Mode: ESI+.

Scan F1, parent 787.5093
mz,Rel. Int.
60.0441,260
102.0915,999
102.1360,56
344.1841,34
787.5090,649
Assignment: By mass alone: 102.0915 C5H12NO+, 60.0441 C2H6NO+. RT = 5.5 min

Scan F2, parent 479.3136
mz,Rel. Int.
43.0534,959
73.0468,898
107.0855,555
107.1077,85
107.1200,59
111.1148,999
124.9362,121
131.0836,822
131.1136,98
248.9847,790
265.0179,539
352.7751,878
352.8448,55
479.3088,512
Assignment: Tentative composition C29H44NaO4+. Some main peaks are unassigned, so the spectrum may be mixed. RT = 4.7 min

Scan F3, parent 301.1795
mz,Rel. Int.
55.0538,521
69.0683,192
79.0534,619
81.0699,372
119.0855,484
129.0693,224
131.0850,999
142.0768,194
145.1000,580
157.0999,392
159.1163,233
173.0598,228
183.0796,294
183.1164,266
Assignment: C19H25O3+; most likely C19H24O3 as [M+H]+. No structure assigned. RT = 2.7 min.
Peaks: 55.0538: C4H7+ | 79.0534: C6H7+ | 81.0699: C6H9+ | 119.0855: C9H11+ | 129.0693: C10H9+ | 131.0850: C10H11+ | 142.0768: C11H10+• | 145.1000: C11H13+ | 157.0999: C12H13+ | 159.1163: C12H15+ | 173.0598: C11H9O2+ | 183.0796: C13H11O+ | 183.1164: C14H15+

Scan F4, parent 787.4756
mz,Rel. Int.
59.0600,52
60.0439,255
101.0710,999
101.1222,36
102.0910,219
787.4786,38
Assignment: By mass alone: 101.0710 C4H9N2O+, 60.0439 C2H6NO+, 59.0600 C2H7N2+. RT = 5.9 min

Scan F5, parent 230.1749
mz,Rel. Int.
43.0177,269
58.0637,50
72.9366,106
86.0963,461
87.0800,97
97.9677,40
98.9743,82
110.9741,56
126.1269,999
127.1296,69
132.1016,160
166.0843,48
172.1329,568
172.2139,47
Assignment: C12H24NO3+; most likely C12H23NO3 as [M+H]+. No structure assigned. Likely class: Carboxylic acids and derivatives. RT = 0.7 min.
Structure candidates for C12H23NO3 [M+H]+, most likely first: 4-methyl-2-[(2-methyl-4-oxopentan-2-yl)amino]pentanoic acid, CC(=O)CC(C)(C)NC(CC(C)C)C(=O)O (8%) | CCC(C)C(NC(C)(C)CC(C)=O)C(=O)O (in silico) (5%) | something else (87%)
Peaks: 43.0177: C2H3O+ | 86.0963: C5H12N+ | 87.0800: C5H11O+ | 126.1269: C8H16N+ | 132.1016: C6H14NO2+ (loss of C6H10O) | 172.1329: C9H18NO2+ (loss of C3H6O)

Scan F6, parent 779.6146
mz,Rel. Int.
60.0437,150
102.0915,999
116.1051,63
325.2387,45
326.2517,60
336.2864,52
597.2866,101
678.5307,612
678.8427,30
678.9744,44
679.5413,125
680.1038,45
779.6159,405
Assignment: By mass alone: 102.0915 C5H12NO+, 60.0437 C2H6NO+. RT = 8.5 min

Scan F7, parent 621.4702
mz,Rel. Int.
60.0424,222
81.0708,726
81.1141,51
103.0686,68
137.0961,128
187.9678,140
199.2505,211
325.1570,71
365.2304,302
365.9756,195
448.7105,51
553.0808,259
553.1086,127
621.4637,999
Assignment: By mass alone: 137.0961 C9H13O+, 81.0708 C6H9+. RT = 6.8 min

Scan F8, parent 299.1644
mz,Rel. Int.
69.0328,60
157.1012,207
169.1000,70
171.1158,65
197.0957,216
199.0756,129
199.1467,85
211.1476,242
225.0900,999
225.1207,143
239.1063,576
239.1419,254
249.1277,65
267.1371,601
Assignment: C19H23O3+; most likely C19H22O3 as [M+H]+. No structure assigned. RT = 2.6 min.
Structure candidates for C19H22O3 [M+H]+, most likely first: Deoxyneocryptotanshinone, CC(C)C1=C(O)c2ccc3c(c2C(=O)C1=O)CCCC3(C)C (19%) | methyl 2,5-dimethyl-4-(4-propoxyphenyl)benzoate, CCCOc1ccc(-c2cc(C)c(C(=O)OC)cc2C)cc1 (3%) | something else (78%)
Peaks: 69.0328: C4H5O+ | 157.1012: C12H13+ | 169.1000: C13H13+ | 171.1158: C13H15+ | 197.0957: C14H13O+ | 199.0756: C13H11O2+ | 199.1467: C15H19+ | 211.1476: C16H19+ (loss of C3H4O3) | 225.0900: C15H13O2+ (loss of C4H10O) | 239.1063: C16H15O2+ (loss of C3H8O) | 239.1419: C17H19O+ (loss of C2H4O2) | 249.1277: C18H17O+ (loss of CH6O2) | 267.1371: C18H19O2+ (loss of CH4O)

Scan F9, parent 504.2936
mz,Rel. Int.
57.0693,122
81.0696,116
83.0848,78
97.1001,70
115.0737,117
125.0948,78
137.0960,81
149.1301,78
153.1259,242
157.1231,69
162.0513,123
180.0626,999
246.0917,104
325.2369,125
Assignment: Likely Olumacostat glasaretil, CCCCCCCCCCCCCCOc1ccc(C(=O)OCC(=O)N(C)CC(=O)OCC)o1 or a close isomer (C26H43NO7, [M+Na]+). Likely class: Carboxylic acids and derivatives. RT = 4.0 min.
Structure candidates for C26H43NO7 [M+Na]+, most likely first: Olumacostat glasaretil, CCCCCCCCCCCCCCOc1ccc(C(=O)OCC(=O)N(C)CC(=O)OCC)o1 (83%) | something else (17%)
Peaks: 57.0693: C4H9+ | 81.0696: C6H9+ | 83.0848: C6H11+ | 97.1001: C7H13+ | 125.0948: C8H13O+ | 137.0960: C9H13O+ | 153.1259: C10H17O+ | 162.0513: C7H9NNaO2+ | 180.0626: C7H11NNaO3+ | 246.0917: C17H12NO+ | 325.2369: C19H33O4+

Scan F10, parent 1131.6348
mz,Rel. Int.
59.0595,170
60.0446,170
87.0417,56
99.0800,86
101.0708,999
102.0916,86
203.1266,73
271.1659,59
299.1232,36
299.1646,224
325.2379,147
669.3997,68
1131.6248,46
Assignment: By mass alone: 102.0916 C5H12NO+, 101.0708 C4H9N2O+, 60.0446 C2H6NO+, 59.0595 C2H7N2+. RT = 6.7 min

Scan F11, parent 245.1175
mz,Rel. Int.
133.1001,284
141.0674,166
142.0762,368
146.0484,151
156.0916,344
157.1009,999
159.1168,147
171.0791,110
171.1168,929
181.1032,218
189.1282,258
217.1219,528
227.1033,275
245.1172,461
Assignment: C15H17O3+; most likely C15H16O3 as [M+H]+. No structure assigned. RT = 3.0 min.
Peaks: 133.1001: C10H13+ | 142.0762: C11H10+• | 157.1009: C12H13+ (loss of C3H4O3) | 159.1168: C12H15+ (loss of C3H2O3) | 171.0791: C12H11O+ (loss of C3H6O2) | 171.1168: C13H15+ (loss of C2H2O3) | 217.1219: C14H17O2+ (loss of CO) | 245.1172: C15H17O3+ (precursor)

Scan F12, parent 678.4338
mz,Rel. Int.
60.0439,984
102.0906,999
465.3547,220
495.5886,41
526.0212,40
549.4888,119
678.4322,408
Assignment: By mass alone: 60.0439 C2H6NO+. Ranked ion formulas (unconfirmed): C36H65KNO8+ (score 0.16, explains 82%). RT = 8.9 min

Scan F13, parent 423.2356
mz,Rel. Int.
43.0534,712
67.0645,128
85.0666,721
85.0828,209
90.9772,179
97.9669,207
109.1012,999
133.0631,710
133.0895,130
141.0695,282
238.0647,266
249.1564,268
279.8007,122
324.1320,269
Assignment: By mass alone: 141.0695 C11H9+, 109.1012 C8H13+, 43.0534 C3H7+. RT = 4.0 min

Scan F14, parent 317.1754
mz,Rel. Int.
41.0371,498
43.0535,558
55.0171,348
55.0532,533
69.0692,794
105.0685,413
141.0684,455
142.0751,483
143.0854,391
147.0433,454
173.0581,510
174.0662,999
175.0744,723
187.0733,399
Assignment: Tentative composition C19H25O4+. RT = 3.0 min.
Peaks: 43.0535: C3H7+ | 55.0171: C3H3O+ | 55.0532: C4H7+ | 69.0692: C5H9+ | 105.0685: C8H9+ | 141.0684: C11H9+ | 143.0854: C11H11+ | 147.0433: C9H7O2+ | 173.0581: C11H9O2+ | 174.0662: C11H10O2+• | 175.0744: C11H11O2+

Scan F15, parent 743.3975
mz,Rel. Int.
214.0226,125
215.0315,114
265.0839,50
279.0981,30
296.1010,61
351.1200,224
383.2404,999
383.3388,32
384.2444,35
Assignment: Ranked ion formulas (unconfirmed): C39H60NaO12+ (score 0.11, explains 91%). RT = 2.1 min

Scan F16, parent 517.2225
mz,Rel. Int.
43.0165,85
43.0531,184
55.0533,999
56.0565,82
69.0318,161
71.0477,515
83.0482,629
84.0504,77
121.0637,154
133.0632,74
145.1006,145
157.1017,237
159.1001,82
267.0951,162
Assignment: By mass alone: 157.1017 C12H13+, 145.1006 C11H13+, 55.0533 C4H7+, 43.0531 C3H7+, 43.0165 C2H3O+. RT = 3.0 min

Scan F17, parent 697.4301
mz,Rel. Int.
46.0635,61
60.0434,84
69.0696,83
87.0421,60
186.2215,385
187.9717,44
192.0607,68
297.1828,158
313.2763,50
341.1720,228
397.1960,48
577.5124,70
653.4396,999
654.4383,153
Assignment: Mass differences fit CO2 to 653.4396. By mass alone: 69.0696 C5H9+, 60.0434 C2H6NO+. RT = 6.3 min

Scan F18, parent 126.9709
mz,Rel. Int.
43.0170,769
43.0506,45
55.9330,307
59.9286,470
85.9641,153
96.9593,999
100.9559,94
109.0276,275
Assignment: Mass differences fit CH2O to 96.9593. RT = 0.1 min

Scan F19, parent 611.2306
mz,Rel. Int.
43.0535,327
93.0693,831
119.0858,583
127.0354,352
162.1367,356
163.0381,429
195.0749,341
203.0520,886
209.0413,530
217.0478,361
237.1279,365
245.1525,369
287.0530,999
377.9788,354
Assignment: By mass alone: 119.0858 C9H11+, 93.0693 C7H9+, 43.0535 C3H7+. RT = 1.5 min

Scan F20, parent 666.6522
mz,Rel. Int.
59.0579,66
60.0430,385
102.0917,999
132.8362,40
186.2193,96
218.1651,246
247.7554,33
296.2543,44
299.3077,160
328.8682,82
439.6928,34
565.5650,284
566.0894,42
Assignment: By mass alone: 102.0917 C5H12NO+, 60.0430 C2H6NO+. Ranked ion formulas (unconfirmed): C46H84NO+ (score 0.78, explains 50%). RT = 7.2 min

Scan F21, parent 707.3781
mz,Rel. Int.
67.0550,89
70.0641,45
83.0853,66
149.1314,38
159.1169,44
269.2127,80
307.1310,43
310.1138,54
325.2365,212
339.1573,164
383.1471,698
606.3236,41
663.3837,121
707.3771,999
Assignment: Mass differences fit CO2 to 663.3837. By mass alone: 159.1169 C12H15+, 149.1314 C11H17+, 83.0853 C6H11+, 70.0641 C4H8N+, 67.0550 C5H7+. RT = 6.0 min

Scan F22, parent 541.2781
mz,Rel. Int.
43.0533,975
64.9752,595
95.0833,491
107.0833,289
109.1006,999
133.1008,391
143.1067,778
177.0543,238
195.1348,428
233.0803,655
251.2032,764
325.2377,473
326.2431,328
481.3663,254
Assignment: By mass alone: 143.1067 C8H15O2+, 133.1008 C10H13+, 109.1006 C8H13+, 43.0533 C3H7+. Ranked ion formulas (unconfirmed): C29H42NaO8+ (score 0.09, explains 80%). RT = 4.8 min

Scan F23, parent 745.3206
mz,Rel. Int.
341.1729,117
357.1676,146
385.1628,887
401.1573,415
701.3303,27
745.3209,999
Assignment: Ranked ion formulas (unconfirmed): C42H49O12+ (score 0.24, explains 85%). RT = 2.7 min

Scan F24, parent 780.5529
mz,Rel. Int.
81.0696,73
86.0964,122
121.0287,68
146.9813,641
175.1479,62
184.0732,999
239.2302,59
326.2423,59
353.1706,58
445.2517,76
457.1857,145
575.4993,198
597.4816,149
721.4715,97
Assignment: Likely the lipid PC 36:5 (C44H78NO8P, [M+H]+). RT = 6.2 min.
Peaks: 81.0696: C6H9+ | 86.0964: C5H12N+ | 121.0287: C7H5O2+ | 175.1479: C13H19+ | 184.0732: C5H15NO4P+ | 326.2423: C15H37NO4P+ | 353.1706: C15H30O7P+ | 457.1857: C21H32NO8P+• | 575.4993: C37H67O4+

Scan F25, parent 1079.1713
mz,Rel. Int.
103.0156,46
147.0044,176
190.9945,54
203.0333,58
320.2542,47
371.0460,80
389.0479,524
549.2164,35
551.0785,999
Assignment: Tentative composition C50H40NaO26+. Another ion of the same compound would help confirm this. Some main peaks are unassigned, so the spectrum may be mixed. RT = 1.6 min

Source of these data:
Source: Thapsia garganica
Preparation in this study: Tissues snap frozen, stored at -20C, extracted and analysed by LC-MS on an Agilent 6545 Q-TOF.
Dataset: Thapsia Chemical Defense
Keywords: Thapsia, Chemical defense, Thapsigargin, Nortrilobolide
